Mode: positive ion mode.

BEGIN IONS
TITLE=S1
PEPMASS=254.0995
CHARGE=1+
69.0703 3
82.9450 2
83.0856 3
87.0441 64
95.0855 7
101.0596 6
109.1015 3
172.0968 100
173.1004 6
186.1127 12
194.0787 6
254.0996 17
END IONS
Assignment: [M+Na]+ of C10H17NO5; best candidate, uncertain: 2-[acetyl(2-acetyloxyethyl)amino]ethyl acetate, CC(=O)OCCN(CCOC(C)=O)C(C)=O. Likely class: Carboxylic acids and derivatives. Retention time: 373 s.
Possible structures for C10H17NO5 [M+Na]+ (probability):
  64% 2-[acetyl(2-acetyloxyethyl)amino]ethyl acetate, CC(=O)OCCN(CCOC(C)=O)C(C)=O
  36% something else
Peak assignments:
  87.0441 C4H7O2+
  95.0855 C7H11+
  101.0596 C5H9O2+
  172.0968 C8H14NO3+ (C2H3NaO2 lost)
  186.1127 C9H16NO3+ (CHNaO2 lost)
  194.0787 C8H13NNaO3+ (C2H4O2 lost)
  254.0996 C10H17NNaO5+ precursor

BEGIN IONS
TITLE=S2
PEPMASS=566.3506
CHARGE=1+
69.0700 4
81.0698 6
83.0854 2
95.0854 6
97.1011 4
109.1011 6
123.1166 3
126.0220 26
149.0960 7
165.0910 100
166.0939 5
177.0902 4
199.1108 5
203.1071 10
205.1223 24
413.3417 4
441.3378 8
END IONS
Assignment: Best ion formula, uncertain: C31H52NO6S+. Retention time: 375 s.
Peak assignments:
  81.0698 C6H9+
  95.0854 C7H11+
  109.1011 C8H13+
  126.0220 C2H8NO3S+
  149.0960 C10H13O+
  165.0910 C10H13O2+
  199.1108 C14H15O+
  203.1071 C13H15O2+
  205.1223 C13H17O2+
  441.3378 C29H45O3+

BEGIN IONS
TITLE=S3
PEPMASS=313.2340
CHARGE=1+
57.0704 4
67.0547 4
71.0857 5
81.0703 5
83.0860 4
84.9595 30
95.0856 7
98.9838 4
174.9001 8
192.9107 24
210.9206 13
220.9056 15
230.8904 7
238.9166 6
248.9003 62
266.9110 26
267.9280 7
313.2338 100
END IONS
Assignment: Best ion formula, uncertain: C16H34NaO4+. This ion alone may not settle the call. Much of the strong signal is not assigned to this ion. Retention time: 376 s.

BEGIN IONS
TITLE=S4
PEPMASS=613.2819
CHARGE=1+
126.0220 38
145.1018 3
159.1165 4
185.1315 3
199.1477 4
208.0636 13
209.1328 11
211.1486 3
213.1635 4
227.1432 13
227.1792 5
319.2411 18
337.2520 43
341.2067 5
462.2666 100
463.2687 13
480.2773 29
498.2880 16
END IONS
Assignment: The ion is C26H49N2O10S2+. Retention time: 376 s.

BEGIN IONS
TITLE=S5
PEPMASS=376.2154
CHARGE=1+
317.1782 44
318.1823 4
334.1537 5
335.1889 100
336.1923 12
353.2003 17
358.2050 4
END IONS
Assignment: Tentative formulas, best first: C18H34NO5S+ (score 0.23, explains 54%). Retention time: 376 s.

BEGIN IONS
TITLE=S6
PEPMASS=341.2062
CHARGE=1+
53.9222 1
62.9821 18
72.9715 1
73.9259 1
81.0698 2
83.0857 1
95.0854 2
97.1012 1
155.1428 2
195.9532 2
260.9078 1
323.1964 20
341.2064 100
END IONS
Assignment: Best ion formula, uncertain: C17H29N2O5+. The call may need more than this one scan. Retention time: 376 s.
Peak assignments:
  81.0698 C6H9+
  83.0857 C6H11+
  95.0854 C7H11+
  97.1012 C7H13+
  155.1428 C10H19O+
  323.1964 C17H27N2O4+ (H2O lost)
  341.2064 C17H29N2O5+ precursor

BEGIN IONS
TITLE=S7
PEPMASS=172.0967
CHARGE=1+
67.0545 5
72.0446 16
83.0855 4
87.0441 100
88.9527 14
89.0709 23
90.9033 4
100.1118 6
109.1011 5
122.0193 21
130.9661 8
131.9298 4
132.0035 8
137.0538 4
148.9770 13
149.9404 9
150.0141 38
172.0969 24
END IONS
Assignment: Best ion formula, uncertain: C8H14NO3+. Retention time: 377 s.
Peak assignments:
  67.0545 C5H7+
  72.0446 C3H6NO+
  87.0441 C4H7O2+ (C4H7NO lost)
  100.1118 C6H14N+ (C2O3 lost)
  172.0969 C8H14NO3+ precursor

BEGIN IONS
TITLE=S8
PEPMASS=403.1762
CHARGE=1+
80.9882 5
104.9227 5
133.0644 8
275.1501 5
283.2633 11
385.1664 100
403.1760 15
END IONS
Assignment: Neutral losses: H2O to 385.1664. Tentative formulas, best first: C23H23N4O3+ (score 0.62, explains 66%). The first would be C23H22N4O3 as [M+H]+. If C23H23N4O3+: assigned ions: 385.1664 C23H21N4O2+, 133.0644 C9H9O+. Retention time: 378 s.

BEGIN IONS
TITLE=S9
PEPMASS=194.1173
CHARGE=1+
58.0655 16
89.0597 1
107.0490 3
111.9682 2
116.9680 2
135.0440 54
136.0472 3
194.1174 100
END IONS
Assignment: [M]+ of C11H16NO2; best candidate, uncertain: (4-carboxyphenyl)methyl-trimethylazanium, C[N+](C)(C)Cc1ccc(C(=O)O)cc1. Retention time: 386 s.
Possible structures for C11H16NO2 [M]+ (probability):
  58% (4-carboxyphenyl)methyl-trimethylazanium, C[N+](C)(C)Cc1ccc(C(=O)O)cc1
  6% (3-carboxyphenyl)methyl-trimethylazanium, C[N+](C)(C)Cc1cccc(C(=O)O)c1
  36% something else
Peak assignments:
  58.0655 C3H8N+
  107.0490 C7H7O+ (C4H9NO lost)
  135.0440 C8H7O2+ (C3H9N lost)
  194.1174 C11H16NO2+ precursor

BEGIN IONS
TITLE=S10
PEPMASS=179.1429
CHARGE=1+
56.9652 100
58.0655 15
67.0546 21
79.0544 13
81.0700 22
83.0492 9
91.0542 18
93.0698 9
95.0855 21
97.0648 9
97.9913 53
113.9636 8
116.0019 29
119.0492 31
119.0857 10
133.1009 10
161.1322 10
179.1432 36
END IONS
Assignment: The ion is C12H19O+. Much of the strong signal is not assigned to this ion. Retention time: 388 s.

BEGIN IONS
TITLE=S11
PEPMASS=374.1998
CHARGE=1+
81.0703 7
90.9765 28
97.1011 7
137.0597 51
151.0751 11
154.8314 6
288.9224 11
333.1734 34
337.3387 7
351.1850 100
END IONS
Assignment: By mass alone: 97.1011 C7H13+, 81.0703 C6H9+. Retention time: 389 s.

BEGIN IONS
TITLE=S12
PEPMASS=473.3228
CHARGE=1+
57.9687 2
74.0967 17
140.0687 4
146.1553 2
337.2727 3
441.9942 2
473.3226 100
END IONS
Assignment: The ion is C27H46NaO5+. This ion alone may not settle the call. Retention time: 389 s.

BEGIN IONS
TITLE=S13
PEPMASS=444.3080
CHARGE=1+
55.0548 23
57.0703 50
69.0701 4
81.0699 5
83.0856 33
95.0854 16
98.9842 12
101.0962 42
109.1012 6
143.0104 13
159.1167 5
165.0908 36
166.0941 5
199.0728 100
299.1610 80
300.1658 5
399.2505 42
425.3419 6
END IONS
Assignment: C20H47NO7P+; most likely C20H43O7P as [M+NH4]+. No structure assigned. A better scan would help confirm this. Retention time: 390 s.
Peak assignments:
  55.0548 C4H7+
  57.0703 C4H9+
  69.0701 C5H9+
  81.0699 C6H9+
  83.0856 C6H11+
  95.0854 C7H11+
  98.9842 H4O4P+
  101.0962 C6H13O+
  109.1012 C8H13+
  143.0104 C2H8O5P+
  159.1167 C12H15+
  165.0908 C10H13O2+
  199.0728 C6H16O5P+
  299.1610 C12H28O6P+
  399.2505 C18H40O7P+ (C2H7N lost)

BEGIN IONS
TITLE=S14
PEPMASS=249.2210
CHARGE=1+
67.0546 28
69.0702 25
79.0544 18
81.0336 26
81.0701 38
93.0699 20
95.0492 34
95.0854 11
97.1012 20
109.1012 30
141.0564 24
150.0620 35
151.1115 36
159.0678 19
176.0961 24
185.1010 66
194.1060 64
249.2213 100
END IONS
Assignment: The ion is C17H29O+. Retention time: 392 s.
Peak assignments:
  67.0546 C5H7+
  69.0702 C5H9+
  79.0544 C6H7+
  81.0336 C5H5O+
  81.0701 C6H9+
  93.0699 C7H9+
  95.0492 C6H7O+
  95.0854 C7H11+
  97.1012 C7H13+
  109.1012 C8H13+
  151.1115 C10H15O+ (C7H14 lost)
  249.2213 C17H29O+ precursor

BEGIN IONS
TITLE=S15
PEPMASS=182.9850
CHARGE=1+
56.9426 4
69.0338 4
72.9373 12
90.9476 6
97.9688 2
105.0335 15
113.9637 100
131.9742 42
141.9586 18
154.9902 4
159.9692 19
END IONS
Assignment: Likely inorganic or metal-containing ion. Retention time: 392 s.

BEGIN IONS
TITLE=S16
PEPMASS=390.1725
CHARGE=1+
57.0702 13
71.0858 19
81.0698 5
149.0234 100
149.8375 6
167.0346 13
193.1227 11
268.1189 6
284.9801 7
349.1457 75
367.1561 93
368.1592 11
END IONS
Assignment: By mass alone: 81.0698 C6H9+, 71.0858 C5H11+, 57.0702 C4H9+. Retention time: 393 s.

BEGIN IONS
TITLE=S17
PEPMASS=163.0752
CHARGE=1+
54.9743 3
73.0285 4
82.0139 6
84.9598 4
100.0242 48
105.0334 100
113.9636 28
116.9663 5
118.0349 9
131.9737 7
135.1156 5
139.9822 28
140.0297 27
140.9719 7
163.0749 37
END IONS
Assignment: The ion is C10H11O2+. Retention time: 393 s.

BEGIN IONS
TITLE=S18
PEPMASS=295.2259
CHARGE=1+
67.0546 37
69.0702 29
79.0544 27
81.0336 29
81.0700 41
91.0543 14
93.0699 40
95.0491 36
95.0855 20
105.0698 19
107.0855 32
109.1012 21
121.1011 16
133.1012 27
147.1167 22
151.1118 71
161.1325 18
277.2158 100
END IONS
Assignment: C18H31O3+; most likely C18H30O3 as [M+H]+. No structure assigned. Likely class: Fatty Acyls. Retention time: 393 s.
Peak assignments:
  67.0546 C5H7+
  69.0702 C5H9+
  79.0544 C6H7+
  81.0336 C5H5O+
  81.0700 C6H9+
  91.0543 C7H7+
  93.0699 C7H9+
  95.0491 C6H7O+
  95.0855 C7H11+
  105.0698 C8H9+
  107.0855 C8H11+
  109.1012 C8H13+
  121.1011 C9H13+
  133.1012 C10H13+
  147.1167 C11H15+
  151.1118 C10H15O+
  161.1325 C12H17+
  277.2158 C18H29O2+ (H2O lost)

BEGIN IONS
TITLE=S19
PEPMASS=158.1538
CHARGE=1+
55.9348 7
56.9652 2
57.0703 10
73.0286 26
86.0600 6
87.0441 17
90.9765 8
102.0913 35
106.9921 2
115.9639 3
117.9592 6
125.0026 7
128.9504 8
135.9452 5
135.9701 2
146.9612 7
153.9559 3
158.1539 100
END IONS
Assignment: C9H20NO+; most likely C9H19NO as [M+H]+. No structure assigned. Retention time: 393 s.

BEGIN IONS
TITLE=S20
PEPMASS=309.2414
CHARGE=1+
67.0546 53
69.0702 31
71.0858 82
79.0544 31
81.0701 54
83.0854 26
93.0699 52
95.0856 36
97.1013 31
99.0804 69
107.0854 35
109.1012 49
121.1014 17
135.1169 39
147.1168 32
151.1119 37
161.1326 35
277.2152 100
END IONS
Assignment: Tentatively the lipid FA 18:3;O methyl ester (C19H32O3, [M+H]+). Retention time: 394 s.
Peak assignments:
  67.0546 C5H7+
  69.0702 C5H9+
  71.0858 C5H11+
  79.0544 C6H7+
  81.0701 C6H9+
  83.0854 C6H11+
  93.0699 C7H9+
  95.0856 C7H11+
  97.1013 C7H13+
  99.0804 C6H11O+
  107.0854 C8H11+
  109.1012 C8H13+
  121.1014 C9H13+
  135.1169 C10H15+
  147.1168 C11H15+
  151.1119 C10H15O+
  161.1326 C12H17+
  277.2152 C18H29O2+ (CH4O lost)

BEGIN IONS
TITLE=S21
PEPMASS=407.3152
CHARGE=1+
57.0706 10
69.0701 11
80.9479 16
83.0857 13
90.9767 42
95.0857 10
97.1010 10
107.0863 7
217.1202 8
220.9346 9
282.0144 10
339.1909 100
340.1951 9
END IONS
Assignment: Best ion formula, uncertain: C25H43O4+. This ion alone may not settle the call. Much of the strong signal is not assigned to this ion. Retention time: 396 s.

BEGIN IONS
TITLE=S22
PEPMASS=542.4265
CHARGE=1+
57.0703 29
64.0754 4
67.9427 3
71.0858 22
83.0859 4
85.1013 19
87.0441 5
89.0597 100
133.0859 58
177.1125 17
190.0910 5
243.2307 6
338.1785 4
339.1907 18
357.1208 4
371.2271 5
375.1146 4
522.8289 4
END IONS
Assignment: Tentatively CCCCCCCCCCCOCCOCCOCCOCCOCCOCCOCCOCCO or a related isomer (C27H56O9, [M+NH4]+). Likely class: Organooxygen compounds. Retention time: 397 s.
Possible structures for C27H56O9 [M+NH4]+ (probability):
  59% CCCCCCCCCCCOCCOCCOCCOCCOCCOCCOCCOCCO
  41% something else
Peak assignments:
  57.0703 C4H9+
  71.0858 C5H11+
  83.0859 C6H11+
  85.1013 C6H13+
  87.0441 C4H7O2+
  89.0597 C4H9O2+
  133.0859 C6H13O3+
  177.1125 C8H17O4+
  371.2271 C16H35O9+

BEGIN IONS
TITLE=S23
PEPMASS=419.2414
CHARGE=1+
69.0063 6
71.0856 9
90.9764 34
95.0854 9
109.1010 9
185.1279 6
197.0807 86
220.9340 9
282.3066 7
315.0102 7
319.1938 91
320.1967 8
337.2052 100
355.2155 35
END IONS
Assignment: The ion is C24H35O6+. A better scan would help confirm this. Much of the strong signal is not assigned to this ion. Retention time: 398 s.

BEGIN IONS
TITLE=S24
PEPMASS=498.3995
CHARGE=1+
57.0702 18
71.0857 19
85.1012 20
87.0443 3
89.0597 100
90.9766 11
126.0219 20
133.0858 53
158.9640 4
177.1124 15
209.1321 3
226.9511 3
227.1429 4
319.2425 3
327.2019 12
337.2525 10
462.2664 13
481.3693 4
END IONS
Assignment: Tentatively CCCCCCCCCCCOCCOCCOCCOCCOCCOCCOCCO or a related isomer (C25H52O8, [M+NH4]+). Likely class: Organooxygen compounds. Retention time: 398 s.
Possible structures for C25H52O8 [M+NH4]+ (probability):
  59% CCCCCCCCCCCOCCOCCOCCOCCOCCOCCOCCO
  41% something else
Peak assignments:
  57.0702 C4H9+
  71.0857 C5H11+
  85.1012 C6H13+
  89.0597 C4H9O2+
  133.0858 C6H13O3+
  177.1124 C8H17O4+
  327.2019 C14H31O8+

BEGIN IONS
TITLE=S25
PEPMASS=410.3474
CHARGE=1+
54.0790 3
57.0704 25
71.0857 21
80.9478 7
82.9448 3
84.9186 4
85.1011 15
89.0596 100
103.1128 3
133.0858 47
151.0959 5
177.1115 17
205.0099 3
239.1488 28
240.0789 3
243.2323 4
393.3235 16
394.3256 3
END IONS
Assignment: Tentatively 2-[2-[2-[2-(2-undecoxyethoxy)ethoxy]ethoxy]ethoxy]ethanol, CCCCCCCCCCCOCCOCCOCCOCCOCCO or a related isomer (C21H44O6, [M+NH4]+). Likely class: Organooxygen compounds. Retention time: 400 s.
Possible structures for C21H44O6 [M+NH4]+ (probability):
  57% 2-[2-[2-[2-(2-undecoxyethoxy)ethoxy]ethoxy]ethoxy]ethanol, CCCCCCCCCCCOCCOCCOCCOCCOCCO
  6% CC(C)CCCCCCCCOCCOCCOCCOCCOCCO
  5% CCCCCCCC(C)CCOCCOCCOCCOCCOCCO
  5% CCC(C)CCCCCCCOCCOCCOCCOCCOCCO
  27% something else
Peak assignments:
  57.0704 C4H9+
  71.0857 C5H11+
  85.1011 C6H13+
  151.0959 C6H15O4+
  239.1488 C10H23O6+

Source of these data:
Organism: Mus musculus
Mass spectrometer: Q Exactive
Preparation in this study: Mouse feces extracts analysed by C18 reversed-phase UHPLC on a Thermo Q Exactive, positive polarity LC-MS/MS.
Medium: high-fat diet
Material: feces
Project: SEED - Fpr1
